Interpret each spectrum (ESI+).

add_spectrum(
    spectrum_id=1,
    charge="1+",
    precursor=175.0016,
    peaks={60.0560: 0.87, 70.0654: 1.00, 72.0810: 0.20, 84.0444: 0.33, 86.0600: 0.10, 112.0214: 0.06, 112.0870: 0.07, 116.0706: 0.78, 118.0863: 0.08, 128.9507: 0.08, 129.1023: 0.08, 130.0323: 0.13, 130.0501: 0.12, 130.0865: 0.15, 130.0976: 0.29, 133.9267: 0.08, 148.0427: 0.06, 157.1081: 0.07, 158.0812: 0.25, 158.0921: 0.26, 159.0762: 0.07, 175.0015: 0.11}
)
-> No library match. No formula scored well. Retention time: 20 s.

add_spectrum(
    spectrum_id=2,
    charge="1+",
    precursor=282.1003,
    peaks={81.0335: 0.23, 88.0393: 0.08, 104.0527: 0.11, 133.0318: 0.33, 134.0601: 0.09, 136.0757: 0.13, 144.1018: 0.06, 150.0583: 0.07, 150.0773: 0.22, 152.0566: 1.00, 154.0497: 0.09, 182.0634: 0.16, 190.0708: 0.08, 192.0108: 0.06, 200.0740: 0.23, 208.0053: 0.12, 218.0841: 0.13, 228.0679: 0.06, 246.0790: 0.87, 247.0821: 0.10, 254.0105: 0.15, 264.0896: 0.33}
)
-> C10H20NO6S+; most likely C10H19NO6S as [M+H]+. No structure assigned. A better scan would help confirm this. Retention time: 20 s.
Annotated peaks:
m/z 81.0335 C5H5O+
m/z 88.0393 C3H6NO2+
m/z 104.0527 C4H10NS+
m/z 133.0318 C5H9O2S+
m/z 134.0601 C8H8NO+
m/z 136.0757 C8H10NO+
m/z 144.1018 C7H14NO2+
m/z 150.0583 C5H12NO2S+
m/z 154.0497 C7H8NO3+
m/z 182.0634 C9H12NOS+
m/z 190.0708 C7H12NO5+ loss of C3H8OS
m/z 200.0740 C9H14NO2S+ loss of CH6O4
m/z 218.0841 C9H16NO3S+ loss of CH2O2 + H2O
m/z 228.0679 C10H14NO3S+ loss of 3 H2O
m/z 246.0790 C10H16NO4S+ loss of 2 H2O
m/z 264.0896 C10H18NO5S+ loss of H2O

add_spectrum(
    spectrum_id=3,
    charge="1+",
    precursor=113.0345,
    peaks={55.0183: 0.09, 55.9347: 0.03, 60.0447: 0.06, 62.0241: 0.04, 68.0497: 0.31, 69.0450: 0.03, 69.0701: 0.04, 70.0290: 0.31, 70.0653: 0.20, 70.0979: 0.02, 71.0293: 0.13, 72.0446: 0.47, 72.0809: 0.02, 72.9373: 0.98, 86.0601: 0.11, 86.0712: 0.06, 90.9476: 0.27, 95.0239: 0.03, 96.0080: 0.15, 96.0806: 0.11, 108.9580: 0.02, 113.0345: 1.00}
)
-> Ion formula C4H5N2O2+; adduct and structure open. Some main peaks are unassigned, so the spectrum may be mixed. Retention time: 21 s.

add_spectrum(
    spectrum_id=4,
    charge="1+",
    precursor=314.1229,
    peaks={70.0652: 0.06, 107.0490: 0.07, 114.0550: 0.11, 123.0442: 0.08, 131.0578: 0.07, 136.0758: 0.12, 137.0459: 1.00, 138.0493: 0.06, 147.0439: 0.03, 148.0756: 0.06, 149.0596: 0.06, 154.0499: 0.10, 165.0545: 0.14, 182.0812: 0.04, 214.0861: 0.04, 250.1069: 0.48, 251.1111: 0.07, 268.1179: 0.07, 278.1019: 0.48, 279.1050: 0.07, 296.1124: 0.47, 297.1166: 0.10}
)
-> C14H20NO7+; most likely C14H19NO7 as [M+H]+. No structure assigned. Likely class: Carboxylic acids and derivatives. Retention time: 22 s.
Chance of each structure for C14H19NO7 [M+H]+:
0.13 O=C(O)C(Cc1ccc(O)cc1)NCC1(O)OCC(O)C1O (in silico)
0.06 O=C(O)C(Cc1ccc(O)cc1)NCC(=O)C(O)C(O)CO (in silico)
0.81 something else
Annotated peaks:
m/z 70.0652 C4H8N+
m/z 107.0490 C7H7O+
m/z 114.0550 C5H8NO2+
m/z 123.0442 C7H7O2+
m/z 136.0758 C8H10NO+
m/z 148.0756 C9H10NO+
m/z 149.0596 C9H9O2+
m/z 154.0499 C7H8NO3+
m/z 165.0545 C9H9O3+
m/z 182.0812 C9H12NO3+
m/z 214.0861 C13H12NO2+
m/z 250.1069 C13H16NO4+ loss of CH2O2 + H2O
m/z 268.1179 C13H18NO5+ loss of CH2O2
m/z 278.1019 C14H16NO5+ loss of 2 H2O
m/z 296.1124 C14H18NO6+ loss of H2O

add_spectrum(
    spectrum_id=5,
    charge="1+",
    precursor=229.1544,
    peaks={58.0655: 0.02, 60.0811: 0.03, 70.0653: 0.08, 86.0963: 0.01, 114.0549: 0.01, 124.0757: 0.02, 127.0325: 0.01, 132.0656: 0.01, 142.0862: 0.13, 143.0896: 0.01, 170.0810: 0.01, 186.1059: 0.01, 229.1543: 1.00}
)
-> [M]+ of C11H21N2O3, probably Tmap, CC(C(=O)N1CCCC1C(=O)[O-])[N+](C)(C)C. Likely class: Carboxylic acids and derivatives. Retention time: 23 s.
Chance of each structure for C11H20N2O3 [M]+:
0.70 Tmap, CC(C(=O)N1CCCC1C(=O)[O-])[N+](C)(C)C
0.30 something else
Annotated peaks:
m/z 58.0655 C3H8N+
m/z 60.0811 C3H10N+ protonated trimethylamine
m/z 70.0653 C4H8N+ pyrrolinium (proline/pyrrolidine immonium)
m/z 86.0963 C5H12N+
m/z 114.0549 C5H8NO2+
m/z 124.0757 C7H10NO+
m/z 132.0656 C5H10NO3+ loss of C6H11N
m/z 142.0862 C7H12NO2+ loss of C4H9NO
m/z 170.0810 C8H12NO3+ loss of C3H9N
m/z 229.1543 precursor

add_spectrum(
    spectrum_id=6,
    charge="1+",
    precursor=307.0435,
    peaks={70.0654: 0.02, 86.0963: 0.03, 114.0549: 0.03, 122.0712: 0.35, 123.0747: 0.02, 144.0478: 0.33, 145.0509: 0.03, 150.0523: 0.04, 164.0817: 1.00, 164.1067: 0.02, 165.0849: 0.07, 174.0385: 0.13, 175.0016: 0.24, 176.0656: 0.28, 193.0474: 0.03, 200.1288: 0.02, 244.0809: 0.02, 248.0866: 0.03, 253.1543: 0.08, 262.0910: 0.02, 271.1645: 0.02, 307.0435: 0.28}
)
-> [M+K]+ of C10H12N4O5, probably Inosine, O=c1nc[nH]c2c1ncn2C1OC(CO)C(O)C1O. Retention time: 23 s.
Chance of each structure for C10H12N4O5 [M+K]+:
0.84 Inosine, O=c1nc[nH]c2c1ncn2C1OC(CO)C(O)C1O
0.16 something else
Annotated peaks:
m/z 122.0712 C6H8N3+
m/z 164.0817 C8H10N3O+
m/z 174.0385 C4H6N4O4+•
m/z 175.0016 C5H4KN4O+
m/z 176.0656 C5H10N3O4+
m/z 307.0435 precursor

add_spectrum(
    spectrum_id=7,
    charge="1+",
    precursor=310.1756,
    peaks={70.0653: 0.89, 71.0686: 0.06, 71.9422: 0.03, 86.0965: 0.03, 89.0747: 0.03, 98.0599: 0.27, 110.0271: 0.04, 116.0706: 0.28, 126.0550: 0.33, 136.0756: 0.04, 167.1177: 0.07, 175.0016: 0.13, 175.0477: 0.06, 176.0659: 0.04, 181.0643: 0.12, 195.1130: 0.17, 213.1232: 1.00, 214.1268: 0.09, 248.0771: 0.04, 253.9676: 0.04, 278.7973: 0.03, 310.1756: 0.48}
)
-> [M+H]+ of C15H23N3O4; probably Pro-Pro-Pro, O=C(O)C1CCCN1C(=O)C1CCCN1C(=O)C1CCCN1 or a near isomer. Likely class: Polypeptides. Retention time: 24 s.
Chance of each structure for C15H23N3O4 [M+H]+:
0.77 Pro-Pro-Pro, O=C(O)C1CCCN1C(=O)C1CCCN1C(=O)C1CCCN1
0.23 something else
Annotated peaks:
m/z 70.0653 C4H8N+
m/z 98.0599 C5H8NO+
m/z 116.0706 C5H10NO2+
m/z 126.0550 C6H8NO2+
m/z 136.0756 C8H10NO+
m/z 167.1177 C9H15N2O+
m/z 176.0659 C5H10N3O4+
m/z 181.0643 C13H9O+
m/z 195.1130 C10H15N2O2+
m/z 213.1232 C10H17N2O3+ loss of C5H7NO
m/z 310.1756 precursor

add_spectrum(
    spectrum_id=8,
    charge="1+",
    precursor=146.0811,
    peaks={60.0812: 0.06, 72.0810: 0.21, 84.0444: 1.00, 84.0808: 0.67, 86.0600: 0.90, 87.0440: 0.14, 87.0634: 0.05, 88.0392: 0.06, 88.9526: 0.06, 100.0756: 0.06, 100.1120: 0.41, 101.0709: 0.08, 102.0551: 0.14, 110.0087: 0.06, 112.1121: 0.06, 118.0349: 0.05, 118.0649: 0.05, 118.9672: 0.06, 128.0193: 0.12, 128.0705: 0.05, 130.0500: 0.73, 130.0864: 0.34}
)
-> [M+H]+ of C6H11NO3, probably 4-acetamidobutanoate, CC(=O)NCCCC(=O)O. Likely class: Carboxylic acids and derivatives. Retention time: 25 s.
Chance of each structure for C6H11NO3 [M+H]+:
0.80 4-acetamidobutanoate, CC(=O)NCCCC(=O)O
0.20 something else
Annotated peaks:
m/z 60.0812 C3H10N+ loss of C3H2O3
m/z 72.0810 C4H10N+ loss of C2H2O3
m/z 84.0444 C4H6NO+ loss of C2H6O2
m/z 84.0808 C5H10N+ loss of CH2O3
m/z 86.0600 C4H8NO+ (*CCNC(C)=O)
m/z 87.0440 C4H7O2+ (*CCCC(=O)O)
m/z 88.0392 C3H6NO2+ loss of C3H6O
m/z 100.0756 C5H10NO+ loss of CH2O2
m/z 102.0551 C4H8NO2+ loss of C2H4O
m/z 128.0705 C6H10NO2+ loss of H2O
m/z 130.0500 C5H8NO3+ loss of CH4

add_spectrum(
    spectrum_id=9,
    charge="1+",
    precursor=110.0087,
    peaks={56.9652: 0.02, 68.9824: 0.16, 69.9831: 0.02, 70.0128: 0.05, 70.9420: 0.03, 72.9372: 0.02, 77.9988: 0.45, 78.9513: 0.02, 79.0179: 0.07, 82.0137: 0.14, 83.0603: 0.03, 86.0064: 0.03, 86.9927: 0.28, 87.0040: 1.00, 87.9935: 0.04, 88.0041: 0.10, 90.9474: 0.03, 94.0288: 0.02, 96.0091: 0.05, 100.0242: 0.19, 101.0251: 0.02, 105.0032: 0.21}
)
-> Probably not a sample metabolite as such: magnesium adduct ion, MgC3H4NO2+. Retention time: 25 s.

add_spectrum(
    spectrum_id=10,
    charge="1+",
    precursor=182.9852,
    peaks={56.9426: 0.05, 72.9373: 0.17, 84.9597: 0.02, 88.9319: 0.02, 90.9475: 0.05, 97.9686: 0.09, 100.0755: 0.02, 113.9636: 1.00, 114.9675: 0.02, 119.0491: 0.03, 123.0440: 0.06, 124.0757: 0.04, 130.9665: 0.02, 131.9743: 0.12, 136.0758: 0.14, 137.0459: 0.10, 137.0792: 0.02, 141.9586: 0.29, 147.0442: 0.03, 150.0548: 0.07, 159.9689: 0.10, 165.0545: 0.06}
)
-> Reads as inorganic or metal-containing ion. Retention time: 26 s.

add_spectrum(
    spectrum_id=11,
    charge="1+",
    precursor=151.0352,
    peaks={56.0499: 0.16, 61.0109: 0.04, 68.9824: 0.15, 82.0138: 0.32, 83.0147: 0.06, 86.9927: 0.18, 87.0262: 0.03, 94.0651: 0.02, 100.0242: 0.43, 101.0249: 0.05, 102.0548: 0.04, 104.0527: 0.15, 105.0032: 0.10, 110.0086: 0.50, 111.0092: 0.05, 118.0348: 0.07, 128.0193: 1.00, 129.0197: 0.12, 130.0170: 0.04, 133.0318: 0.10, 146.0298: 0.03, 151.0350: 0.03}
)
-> Probably not a sample metabolite as such: magnesium adduct ion, MgC5H7N2O2+. A better scan would help confirm this. Retention time: 26 s.

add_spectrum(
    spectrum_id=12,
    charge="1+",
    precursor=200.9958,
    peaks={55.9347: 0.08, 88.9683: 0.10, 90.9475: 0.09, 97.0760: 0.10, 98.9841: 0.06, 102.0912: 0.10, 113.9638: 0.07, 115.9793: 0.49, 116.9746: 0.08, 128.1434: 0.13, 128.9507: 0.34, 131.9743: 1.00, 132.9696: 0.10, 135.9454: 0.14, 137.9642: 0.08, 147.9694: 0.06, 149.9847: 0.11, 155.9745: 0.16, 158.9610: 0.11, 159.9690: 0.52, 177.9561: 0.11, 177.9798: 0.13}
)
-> Reads as inorganic or metal-containing ion. Retention time: 27 s.

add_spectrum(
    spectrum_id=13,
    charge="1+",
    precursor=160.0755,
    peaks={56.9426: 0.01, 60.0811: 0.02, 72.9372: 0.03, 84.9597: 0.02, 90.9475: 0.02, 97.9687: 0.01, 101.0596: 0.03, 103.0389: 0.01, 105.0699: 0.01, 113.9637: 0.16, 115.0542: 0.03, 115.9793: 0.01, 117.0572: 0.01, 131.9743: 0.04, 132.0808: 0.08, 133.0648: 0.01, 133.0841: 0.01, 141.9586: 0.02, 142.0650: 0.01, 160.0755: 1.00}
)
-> Ion formula C10H10NO+; adduct and structure open. Retention time: 27 s.

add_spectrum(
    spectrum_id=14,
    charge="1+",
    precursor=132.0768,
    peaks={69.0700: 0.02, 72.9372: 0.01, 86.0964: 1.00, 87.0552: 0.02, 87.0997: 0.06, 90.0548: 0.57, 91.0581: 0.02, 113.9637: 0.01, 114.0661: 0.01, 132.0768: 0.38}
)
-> Ion formula C4H10N3O2+; adduct and structure open. Some main peaks are unassigned, so the spectrum may be mixed. Retention time: 28 s.

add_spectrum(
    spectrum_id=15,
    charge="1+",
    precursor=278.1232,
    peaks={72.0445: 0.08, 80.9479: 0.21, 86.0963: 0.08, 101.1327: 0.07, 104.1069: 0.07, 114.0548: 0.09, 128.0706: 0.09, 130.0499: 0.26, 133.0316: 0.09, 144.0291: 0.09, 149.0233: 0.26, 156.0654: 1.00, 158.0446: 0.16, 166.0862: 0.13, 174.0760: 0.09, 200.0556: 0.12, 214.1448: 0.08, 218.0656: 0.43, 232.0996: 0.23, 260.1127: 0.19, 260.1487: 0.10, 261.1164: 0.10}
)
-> C11H20NO7+; most likely C11H19NO7 as [M+H]+. No structure assigned. Likely class: Carboxylic acids and derivatives. Retention time: 29 s.
Annotated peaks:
m/z 72.0445 C3H6NO+
m/z 86.0963 C5H12N+
m/z 101.1327 C7H17+
m/z 104.1069 C5H14NO+
m/z 114.0548 C5H8NO2+
m/z 128.0706 C6H10NO2+
m/z 130.0499 C5H8NO3+
m/z 144.0291 C5H6NO4+
m/z 149.0233 C8H5O3+
m/z 156.0654 C7H10NO3+
m/z 158.0446 C6H8NO4+
m/z 166.0862 C9H12NO2+
m/z 174.0760 C7H12NO4+
m/z 200.0556 C8H10NO5+ loss of C3H10O2
m/z 218.0656 C8H12NO6+ loss of C3H8O
m/z 260.1127 C11H18NO6+ loss of H2O

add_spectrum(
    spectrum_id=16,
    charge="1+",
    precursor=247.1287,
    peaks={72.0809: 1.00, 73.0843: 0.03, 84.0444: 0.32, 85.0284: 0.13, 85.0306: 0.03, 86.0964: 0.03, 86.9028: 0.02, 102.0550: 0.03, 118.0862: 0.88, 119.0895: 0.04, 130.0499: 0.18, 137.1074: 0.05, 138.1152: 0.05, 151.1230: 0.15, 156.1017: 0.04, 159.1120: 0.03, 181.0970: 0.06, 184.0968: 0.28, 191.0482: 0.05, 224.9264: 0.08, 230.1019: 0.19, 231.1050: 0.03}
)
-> Tentatively gamma-glutamylvaline, CC(C)C(NC(=O)CCC(N)C(=O)O)C(=O)O (C10H18N2O5, [M+H]+). Retention time: 29 s.
Chance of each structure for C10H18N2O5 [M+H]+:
0.69 gamma-glutamylvaline, CC(C)C(NC(=O)CCC(N)C(=O)O)C(=O)O
0.04 2-amino-5-[[(1S)-1-carboxybutyl]amino]-5-oxopentanoic acid, CCCC(NC(=O)CCC(N)C(=O)O)C(=O)O
0.27 something else
Annotated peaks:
m/z 72.0809 C4H10N+
m/z 84.0444 C4H6NO+
m/z 85.0284 C4H5O2+
m/z 118.0862 C5H12NO2+
m/z 130.0499 C5H8NO3+
m/z 137.1074 C8H13N2+
m/z 151.1230 C9H15N2+ loss of CH4O5
m/z 156.1017 C8H14NO2+ loss of C2H5NO3
m/z 181.0970 C9H13N2O2+ loss of CH6O3
m/z 184.0968 C9H14NO3+ loss of CH5NO2
m/z 230.1019 C10H16NO5+ loss of NH3

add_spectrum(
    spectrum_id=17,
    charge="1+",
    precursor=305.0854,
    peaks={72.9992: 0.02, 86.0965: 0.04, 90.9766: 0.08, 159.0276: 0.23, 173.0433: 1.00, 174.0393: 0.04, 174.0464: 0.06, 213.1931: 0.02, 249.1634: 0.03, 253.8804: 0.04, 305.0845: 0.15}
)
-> C11H14N4NaO5+; most likely C11H14N4O5 as [M+Na]+. No structure assigned. Retention time: 29 s.
Chance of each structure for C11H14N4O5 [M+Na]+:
0.08 1-Methylinosine, Cn1cnc2c(ncn2C2OC(CO)C(O)C2O)c1=O
0.03 6-O-methylinosine, COc1ncnc2c1ncn2C1OC(CO)C(O)C1O
0.89 something else
Annotated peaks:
m/z 159.0276 C5H4N4NaO+
m/z 173.0433 C6H6N4NaO+
m/z 174.0393 C6H8NO5+
m/z 305.0845 precursor

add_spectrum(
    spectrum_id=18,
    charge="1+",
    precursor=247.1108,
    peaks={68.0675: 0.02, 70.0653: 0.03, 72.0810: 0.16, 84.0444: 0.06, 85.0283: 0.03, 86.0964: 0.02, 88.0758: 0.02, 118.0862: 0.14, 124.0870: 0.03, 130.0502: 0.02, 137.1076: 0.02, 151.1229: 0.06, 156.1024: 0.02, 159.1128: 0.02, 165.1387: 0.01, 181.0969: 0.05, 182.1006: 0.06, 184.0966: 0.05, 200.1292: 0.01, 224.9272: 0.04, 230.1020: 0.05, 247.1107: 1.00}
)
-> Best ion formula, uncertain: C10H19N2O3S+. Retention time: 30 s.
Annotated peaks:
m/z 70.0653 C4H8N+
m/z 72.0810 C4H10N+
m/z 84.0444 C4H6NO+
m/z 85.0283 C4H5O2+
m/z 86.0964 C5H12N+
m/z 88.0758 C4H10NO+
m/z 118.0862 C5H12NO2+
m/z 130.0502 C5H8NO3+
m/z 137.1076 C8H13N2+
m/z 151.1229 C9H15N2+ loss of CH4O3S
m/z 156.1024 C8H14NO2+ loss of C2H5NOS
m/z 159.1128 C7H15N2O2+ loss of C3H4OS
m/z 165.1387 C10H17N2+ loss of H2O3S
m/z 181.0969 C9H13N2O2+ loss of CH6OS
m/z 184.0966 C9H14NO3+ loss of CH5NS
m/z 247.1107 precursor

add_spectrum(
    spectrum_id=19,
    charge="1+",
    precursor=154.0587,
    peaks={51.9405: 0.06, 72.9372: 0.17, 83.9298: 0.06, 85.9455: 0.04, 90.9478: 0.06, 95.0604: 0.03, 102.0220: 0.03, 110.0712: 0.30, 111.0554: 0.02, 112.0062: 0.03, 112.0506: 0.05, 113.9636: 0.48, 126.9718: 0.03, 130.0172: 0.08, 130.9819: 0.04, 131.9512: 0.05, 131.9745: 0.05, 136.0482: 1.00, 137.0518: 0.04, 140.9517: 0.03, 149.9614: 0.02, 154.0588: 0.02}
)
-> [M+Na]+ of C4H9N3O2, probably Creatine, CN(CC(=O)O)C(=N)N. Likely class: Carboxylic acids and derivatives. This ion alone may not settle the call. Retention time: 30 s.
Annotated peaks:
m/z 112.0506 C4H6N3O+ loss of H3NaO
m/z 136.0482 C4H7N3NaO+ loss of H2O
m/z 154.0588 precursor

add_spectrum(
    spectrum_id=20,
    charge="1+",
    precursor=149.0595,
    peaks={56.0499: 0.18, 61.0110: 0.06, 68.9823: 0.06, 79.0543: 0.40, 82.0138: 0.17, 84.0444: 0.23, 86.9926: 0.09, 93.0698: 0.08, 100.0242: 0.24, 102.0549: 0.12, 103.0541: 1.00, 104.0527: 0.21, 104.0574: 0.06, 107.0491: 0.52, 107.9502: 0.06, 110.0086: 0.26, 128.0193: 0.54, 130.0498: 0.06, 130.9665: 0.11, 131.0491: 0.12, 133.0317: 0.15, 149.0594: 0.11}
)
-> C9H9O2+; most likely C9H8O2 as [M+H]+. No structure assigned. Retention time: 32 s.

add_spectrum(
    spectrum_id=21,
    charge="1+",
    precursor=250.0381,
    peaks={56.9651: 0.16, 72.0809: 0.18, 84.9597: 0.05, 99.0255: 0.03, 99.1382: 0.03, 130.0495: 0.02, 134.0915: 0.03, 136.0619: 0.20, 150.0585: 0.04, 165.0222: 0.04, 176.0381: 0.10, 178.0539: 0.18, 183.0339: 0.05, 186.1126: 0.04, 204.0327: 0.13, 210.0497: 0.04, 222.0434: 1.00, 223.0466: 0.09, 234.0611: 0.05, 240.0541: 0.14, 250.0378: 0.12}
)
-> Probably not a sample metabolite as such: calcium adduct ion, CaC10H12NO4+. A better scan would help confirm this. Retention time: 32 s.

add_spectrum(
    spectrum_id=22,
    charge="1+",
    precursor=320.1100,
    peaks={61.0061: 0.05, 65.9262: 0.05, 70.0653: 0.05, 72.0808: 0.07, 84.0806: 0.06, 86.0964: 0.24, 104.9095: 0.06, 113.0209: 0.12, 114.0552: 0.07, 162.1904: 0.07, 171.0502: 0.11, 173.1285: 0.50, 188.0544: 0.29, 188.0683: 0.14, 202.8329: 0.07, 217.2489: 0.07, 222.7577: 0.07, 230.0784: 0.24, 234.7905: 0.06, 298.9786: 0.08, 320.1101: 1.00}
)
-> Ion formula C14H19NNaO6+; adduct and structure open. A better scan would help confirm this. Retention time: 32 s.
Annotated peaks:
m/z 70.0653 C4H8N+
m/z 72.0808 C4H10N+
m/z 84.0806 C5H10N+
m/z 86.0964 C5H12N+
m/z 113.0209 C3H6NaO3+
m/z 114.0552 C5H8NO2+
m/z 188.0544 C7H10NO5+
m/z 188.0683 C9H11NNaO2+
m/z 230.0784 C11H13NNaO3+ loss of C3H6O3
m/z 320.1101 precursor

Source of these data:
Species: Mus sp.
Mass spectrometer: Q Exactive
Preparation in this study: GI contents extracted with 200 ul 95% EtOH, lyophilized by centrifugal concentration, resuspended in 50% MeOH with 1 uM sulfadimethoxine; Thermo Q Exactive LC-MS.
Material: small intestine lumen contents
Title: Mice GI lumen contents
Keywords: Metabolomics, Mice, Mice GI contents
